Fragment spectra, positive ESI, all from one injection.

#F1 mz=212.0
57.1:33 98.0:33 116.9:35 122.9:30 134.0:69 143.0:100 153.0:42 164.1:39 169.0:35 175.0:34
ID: Reads as inorganic or metal-containing ion. Confidence 0.65. Observed at 244 s.

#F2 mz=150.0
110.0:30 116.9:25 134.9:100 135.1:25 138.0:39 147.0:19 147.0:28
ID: Reads as inorganic or metal-containing ion. Confidence 0.65. Observed at 275 s.

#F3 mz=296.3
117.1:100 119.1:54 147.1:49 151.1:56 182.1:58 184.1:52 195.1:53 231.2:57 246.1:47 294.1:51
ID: Tentative composition C18H34NO2+. Observed at 284 s.

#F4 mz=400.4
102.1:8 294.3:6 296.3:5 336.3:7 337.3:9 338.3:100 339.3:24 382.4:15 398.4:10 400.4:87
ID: Tentative composition C24H50NO3+. Confidence 0.56. Observed at 363 s.

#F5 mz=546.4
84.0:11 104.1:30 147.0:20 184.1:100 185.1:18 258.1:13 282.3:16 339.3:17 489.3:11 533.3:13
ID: Tentative composition C28H53NO7P+. Likely class: Glycerophospholipids. Confidence 0.82. Observed at 372 s.

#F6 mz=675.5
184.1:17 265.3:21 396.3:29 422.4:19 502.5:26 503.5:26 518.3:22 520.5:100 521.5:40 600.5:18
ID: Tentative composition C37H76N2O6P+. Confidence 0.58. Observed at 379 s.

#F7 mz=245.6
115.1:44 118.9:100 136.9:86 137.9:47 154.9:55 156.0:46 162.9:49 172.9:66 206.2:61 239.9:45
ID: Reads as inorganic or metal-containing ion. Confidence 0.65. Observed at 401 s.

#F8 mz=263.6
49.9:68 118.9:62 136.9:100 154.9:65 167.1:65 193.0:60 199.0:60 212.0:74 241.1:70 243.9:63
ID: Reads as inorganic or metal-containing ion. Confidence 0.65. Observed at 403 s.

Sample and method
Organism listed for the study: Bryozoan and Tunicates
Mass spectrometer: maXis
Preparation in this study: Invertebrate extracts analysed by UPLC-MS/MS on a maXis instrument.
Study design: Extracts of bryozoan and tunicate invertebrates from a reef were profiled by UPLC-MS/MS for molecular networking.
This injection: material: invertebrate extract (bryozoan or tunicate); method: UPLC-MS/MS, maXis
Study: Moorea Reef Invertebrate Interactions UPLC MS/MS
